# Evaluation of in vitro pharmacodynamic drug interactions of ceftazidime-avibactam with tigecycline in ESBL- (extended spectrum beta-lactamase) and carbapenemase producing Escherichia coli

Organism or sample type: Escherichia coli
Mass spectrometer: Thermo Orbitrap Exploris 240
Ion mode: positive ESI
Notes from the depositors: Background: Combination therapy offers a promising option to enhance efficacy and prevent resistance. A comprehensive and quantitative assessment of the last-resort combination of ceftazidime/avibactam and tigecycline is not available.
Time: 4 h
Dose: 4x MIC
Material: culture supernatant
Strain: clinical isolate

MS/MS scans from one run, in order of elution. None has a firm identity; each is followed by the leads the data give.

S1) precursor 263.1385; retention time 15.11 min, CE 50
70.0650 999 C4H8N+
228.4074 203
86.0962 54 C5H12N+
50.7502 43
121.4452 43
87.4269 41
66.4486 40
102.3847 36
-> Ion C14H19N2O3+, likely [M+H]+ of C14H18N2O3; structure open. Estimated probability 0.90.
Candidates for C14H18N2O3 [M+H]+, with the chance of each: Prolylyphenylalanine, O=C(O)C(Cc1ccccc1)NC(=O)C1CCCN1: 30%; none of these: 70%

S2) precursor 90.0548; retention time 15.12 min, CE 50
44.0494 999 C2H6N+ loss of CH2O2
72.0808 38
41.8850 34
63.6928 28
-> Tentatively Alanine, CC(N)C(=O)O (C3H7NO2, [M+H]+). Class: Carboxylic acids and derivatives. Estimated probability 0.51.
Candidates for C3H7NO2 [M+H]+, with the chance of each: Alanine, CC(N)C(=O)O: 51%; Sarcosine, CNCC(=O)O: 13%; none of these: 36%

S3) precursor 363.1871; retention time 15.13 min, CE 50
84.0807 999 C5H10N+
129.1022 506 C6H13N2O+
288.7106 52
352.1847 43
191.1453 43
-> Best ion formula, uncertain: C14H27N4O7+. Estimated probability 0.56.
Candidates for C14H26N4O7 [M+H]+, with the chance of each: Lys-Ser-Glu, NCCCCC(N)C(=O)NC(CO)C(=O)NC(CCC(=O)O)C(=O)O: 28%; Lys-Asp-Thr, CC(O)C(NC(=O)C(CC(=O)O)NC(=O)C(N)CCCCN)C(=O)O: 4%; Glu-Lys-Ser, NCCCCC(NC(=O)C(N)CCC(=O)O)C(=O)NC(CO)C(=O)O: 4%; Thr-Lys-Asp, CC(O)C(N)C(=O)NC(CCCCN)C(=O)NC(CC(=O)O)C(=O)O: 4%; none of these: 60%

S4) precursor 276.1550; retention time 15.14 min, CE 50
84.0807 999 C5H10N+
129.1022 44 C6H13N2O+
56.0494 37
259.1278 23
101.1073 21
-> [M+H]+ of C11H21N3O5; a weak lead is lysylglutamic acid, NCCCCC(N)C(=O)NC(CCC(=O)O)C(=O)O or something close to it. Class: Carboxylic acids and derivatives. Estimated probability 0.54.
Candidates for C11H21N3O5 [M+H]+, with the chance of each: lysylglutamic acid, NCCCCC(N)C(=O)NC(CCC(=O)O)C(=O)O: 54%; gamma-Glutamyllysine, NCCCCC(NC(=O)CCC(N)C(=O)O)C(=O)O: 3%; none of these: 43%

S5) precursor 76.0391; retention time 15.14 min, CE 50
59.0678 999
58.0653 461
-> Best ion formula, uncertain: C2H6NO2+. Some main peaks are unassigned, so the spectrum may be mixed.

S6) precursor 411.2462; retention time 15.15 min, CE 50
70.0648 999 C4H8N+
110.0713 667 C5H8N3+
211.1557 475 C10H19N4O+
156.0773 401 C6H10N3O2+
274.1862 386
112.0873 282 C5H10N3+
78.8805 228
60.0551 194
54.9363 181
-> [M+H]+ of C17H30N8O4; a weak lead is CC(C)C(NC(=O)C(N)CCCN=C(N)N)C(=O)NC(Cc1cnc[nH]1)C(=O)O or something close to it. Class: Polypeptides. Estimated probability 0.66.
Candidates for C17H30N8O4 [M+H]+, with the chance of each: CC(C)C(NC(=O)C(N)CCCN=C(N)N)C(=O)NC(Cc1cnc[nH]1)C(=O)O: 66%; none of these: 34%

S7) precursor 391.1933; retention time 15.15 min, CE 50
84.0807 999 C5H10N+
128.0706 148 C6H10NO2+
70.0650 143 C4H8N+
129.1025 102 C6H13N2O+
84.0446 51 C4H6NO+
56.0494 41 C3H6N+
112.0873 41 C5H10N3+
82.0654 39
336.0692 34
191.1018 34
-> Best ion formula, uncertain: C14H27N6O7+. Estimated probability 0.50. The spectrum may be mixed.

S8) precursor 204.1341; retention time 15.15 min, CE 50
84.0807 999 C5H10N+
187.1076 51 C8H15N2O3+ loss of NH3
129.1020 31
56.0495 25
204.1335 21 C8H18N3O3+ (precursor)
-> [M+H]+ of C8H17N3O3; a weak lead is lysylglycine, NCCCCC(N)C(=O)NCC(=O)O or something close to it. Class: Carboxylic acids and derivatives. Estimated probability 0.67.
Candidates for C8H17N3O3 [M+H]+, with the chance of each: lysylglycine, NCCCCC(N)C(=O)NCC(=O)O: 67%; none of these: 33%
